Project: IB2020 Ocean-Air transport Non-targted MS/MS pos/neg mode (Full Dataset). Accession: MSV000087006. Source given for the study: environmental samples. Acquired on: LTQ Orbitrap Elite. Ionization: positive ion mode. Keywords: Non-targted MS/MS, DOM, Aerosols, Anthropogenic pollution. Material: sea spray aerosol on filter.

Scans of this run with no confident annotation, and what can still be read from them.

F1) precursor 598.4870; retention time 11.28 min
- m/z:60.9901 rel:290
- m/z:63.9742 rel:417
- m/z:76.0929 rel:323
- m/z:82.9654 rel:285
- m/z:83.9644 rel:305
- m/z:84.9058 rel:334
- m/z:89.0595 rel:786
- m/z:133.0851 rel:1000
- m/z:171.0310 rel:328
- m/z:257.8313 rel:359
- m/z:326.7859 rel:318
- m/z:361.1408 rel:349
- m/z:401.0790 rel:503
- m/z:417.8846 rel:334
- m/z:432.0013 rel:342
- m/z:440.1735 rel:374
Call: Ion formula probably C31H68NO9+.

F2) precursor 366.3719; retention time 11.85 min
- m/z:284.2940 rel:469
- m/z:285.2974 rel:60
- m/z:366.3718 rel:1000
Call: [M+H]+ of C24H47NO; a weak lead is N-cyclohexyloctadecanamide, CCCCCCCCCCCCCCCCCC(=O)NC1CCCCC1 or something close to it. Estimated probability 0.66.
Chance of each structure for C24H47NO [M+H]+: 0.66 N-cyclohexyloctadecanamide, CCCCCCCCCCCCCCCCCC(=O)NC1CCCCC1; 0.34 something else
Assigned peaks: 284.2940 C18H38NO+; 366.3718 C24H48NO+ (precursor)

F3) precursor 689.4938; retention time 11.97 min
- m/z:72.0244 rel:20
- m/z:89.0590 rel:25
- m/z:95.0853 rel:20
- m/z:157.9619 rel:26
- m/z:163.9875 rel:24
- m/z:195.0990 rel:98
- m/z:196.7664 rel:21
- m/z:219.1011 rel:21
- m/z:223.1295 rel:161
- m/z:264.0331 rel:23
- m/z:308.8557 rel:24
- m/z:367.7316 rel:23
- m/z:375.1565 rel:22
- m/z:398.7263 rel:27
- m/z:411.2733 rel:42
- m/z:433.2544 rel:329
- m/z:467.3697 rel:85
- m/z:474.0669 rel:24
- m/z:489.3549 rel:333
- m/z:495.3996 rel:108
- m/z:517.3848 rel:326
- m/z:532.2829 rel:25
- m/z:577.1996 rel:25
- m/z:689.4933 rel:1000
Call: Ion formula probably C39H70NaO8+.
Assigned peaks: 95.0853 C7H11+; 195.0990 C9H16NaO3+; 219.1011 C13H15O3+; 223.1295 C11H20NaO3+; 411.2733 C23H39O6+; 433.2544 C23H38NaO6+; 467.3697 C26H52NaO5+; 495.3996 C28H56NaO5+; 517.3848 C30H54NaO5+; 689.4933 C39H70NaO8+ (precursor)

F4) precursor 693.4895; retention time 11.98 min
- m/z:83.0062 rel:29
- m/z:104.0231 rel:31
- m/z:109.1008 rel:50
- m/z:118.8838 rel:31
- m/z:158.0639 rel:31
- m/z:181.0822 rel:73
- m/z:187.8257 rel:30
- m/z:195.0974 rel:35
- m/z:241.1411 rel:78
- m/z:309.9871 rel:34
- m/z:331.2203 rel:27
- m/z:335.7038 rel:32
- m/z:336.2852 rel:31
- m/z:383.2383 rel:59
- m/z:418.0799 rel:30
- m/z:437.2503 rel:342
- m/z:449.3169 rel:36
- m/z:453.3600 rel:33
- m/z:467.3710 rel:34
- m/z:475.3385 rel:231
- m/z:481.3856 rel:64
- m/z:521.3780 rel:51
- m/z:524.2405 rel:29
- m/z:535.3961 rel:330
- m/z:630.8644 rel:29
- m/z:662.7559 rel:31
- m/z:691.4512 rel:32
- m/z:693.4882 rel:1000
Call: Ion formula probably C38H70NaO9+. Estimated probability 0.51.
Assigned peaks: 109.1008 C8H13+; 181.0822 C8H14NaO3+; 241.1411 C11H22NaO4+; 383.2383 C19H36NaO6+; 437.2503 C22H38NaO7+; 467.3710 C28H51O5+; 475.3385 C27H48NaO5+; 481.3856 C27H54NaO5+; 521.3780 C29H54NaO6+; 693.4882 C38H70NaO9+ (precursor)

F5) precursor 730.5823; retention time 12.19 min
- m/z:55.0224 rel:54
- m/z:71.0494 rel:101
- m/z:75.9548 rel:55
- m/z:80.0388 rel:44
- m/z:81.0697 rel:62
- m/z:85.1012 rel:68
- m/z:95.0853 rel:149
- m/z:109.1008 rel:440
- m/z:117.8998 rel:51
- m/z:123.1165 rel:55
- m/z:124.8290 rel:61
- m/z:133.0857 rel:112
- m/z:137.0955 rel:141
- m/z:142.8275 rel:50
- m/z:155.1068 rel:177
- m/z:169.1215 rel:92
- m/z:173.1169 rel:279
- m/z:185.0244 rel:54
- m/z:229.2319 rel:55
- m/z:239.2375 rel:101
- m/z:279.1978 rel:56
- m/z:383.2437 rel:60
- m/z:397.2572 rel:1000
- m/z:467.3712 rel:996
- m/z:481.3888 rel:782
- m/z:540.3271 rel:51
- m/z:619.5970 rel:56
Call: Ranked ion formulas (unconfirmed): C41H80NO9+ 0.57. The first would be C41H79NO9 as [M+H]+. If C41H80NO9+: fragments: 481.3888 C29H53O5+, 467.3712 C28H51O5+, 397.2572 C22H37O6+, 173.1169 C9H17O3+, 169.1215 C10H17O2+, 155.1068 C9H15O2+, 137.0955 C9H13O+, 123.1165 C9H15+, 109.1008 C8H13+, 95.0853 C7H11+, 85.1012 C6H13+, 81.0697 C6H9+, 71.0494 C4H7O+.

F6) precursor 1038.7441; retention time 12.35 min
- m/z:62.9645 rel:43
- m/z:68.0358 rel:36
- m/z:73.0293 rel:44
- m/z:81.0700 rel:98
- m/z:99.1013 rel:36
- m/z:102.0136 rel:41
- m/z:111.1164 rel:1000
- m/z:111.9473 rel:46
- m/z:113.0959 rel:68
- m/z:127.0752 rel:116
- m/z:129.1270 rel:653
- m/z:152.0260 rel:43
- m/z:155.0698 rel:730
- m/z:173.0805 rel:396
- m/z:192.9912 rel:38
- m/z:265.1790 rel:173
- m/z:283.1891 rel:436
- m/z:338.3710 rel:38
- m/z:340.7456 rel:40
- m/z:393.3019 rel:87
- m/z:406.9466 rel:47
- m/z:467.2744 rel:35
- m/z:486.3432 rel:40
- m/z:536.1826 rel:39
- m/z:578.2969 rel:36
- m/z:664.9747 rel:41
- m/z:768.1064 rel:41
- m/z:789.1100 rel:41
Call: Low-mass fragments fit 173.0805 C8H13O4+, 155.0698 C8H11O3+, 129.1270 C8H17O+, 127.0752 C7H11O2+, 113.0959 C7H13O+, 111.1164 C8H15+, 81.0700 C6H9+.

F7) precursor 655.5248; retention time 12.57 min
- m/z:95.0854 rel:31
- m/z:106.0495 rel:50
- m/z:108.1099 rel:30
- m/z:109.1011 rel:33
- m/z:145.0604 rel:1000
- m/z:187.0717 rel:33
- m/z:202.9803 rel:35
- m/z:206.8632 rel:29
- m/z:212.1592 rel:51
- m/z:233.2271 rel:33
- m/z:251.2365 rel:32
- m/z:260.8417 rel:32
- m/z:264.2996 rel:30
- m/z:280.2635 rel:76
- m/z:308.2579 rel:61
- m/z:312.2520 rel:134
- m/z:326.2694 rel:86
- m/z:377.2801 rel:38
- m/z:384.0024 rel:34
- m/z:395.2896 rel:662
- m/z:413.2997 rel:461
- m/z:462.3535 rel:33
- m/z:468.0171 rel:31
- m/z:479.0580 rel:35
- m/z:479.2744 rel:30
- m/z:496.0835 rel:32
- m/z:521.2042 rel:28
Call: Likely formula C37H70N2O7 ([M+H]+, ion C37H71N2O7+). Estimated probability 0.97.
Chance of each structure for C37H70N2O7 [M+H]+: 0.30 CC(C)CCCCCCCCCCCC(=O)OC(CCCCCCCCCCCC(C)C)CC(=O)NCC(=O)NC(CO)C(=O)O; 0.13 NAGlySer 15:0/17:0, CCCCCCCCCCCCCCC(=O)OC(CCCCCCCC)CCCCCCCC(=O)NCC(=O)NC(CO)C(=O)O; 0.57 something else
Assigned peaks: 106.0495 C3H8NO3+; 145.0604 C5H9N2O3+; 280.2635 C18H34NO+; 308.2579 C19H34NO2+; 312.2520 C18H34NO3+; 395.2896 C22H39N2O4+; 413.2997 C22H41N2O5+

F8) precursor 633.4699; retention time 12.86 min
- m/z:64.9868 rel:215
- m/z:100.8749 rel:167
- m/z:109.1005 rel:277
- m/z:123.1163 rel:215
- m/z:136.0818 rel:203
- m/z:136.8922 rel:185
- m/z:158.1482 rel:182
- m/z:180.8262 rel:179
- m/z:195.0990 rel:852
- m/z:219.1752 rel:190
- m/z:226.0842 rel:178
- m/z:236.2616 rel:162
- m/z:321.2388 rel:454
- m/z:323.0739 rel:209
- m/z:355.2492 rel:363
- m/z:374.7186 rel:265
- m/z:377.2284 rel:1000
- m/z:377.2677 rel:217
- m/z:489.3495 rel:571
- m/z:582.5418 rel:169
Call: Ion formula probably C36H66NaO7+.
Assigned peaks: 64.9868 HO4+; 109.1005 C8H13+; 123.1163 C9H15+; 195.0990 C9H16NaO3+; 321.2388 C18H34NaO3+; 377.2284 C20H34NaO5+; 377.2677 C23H37O4+
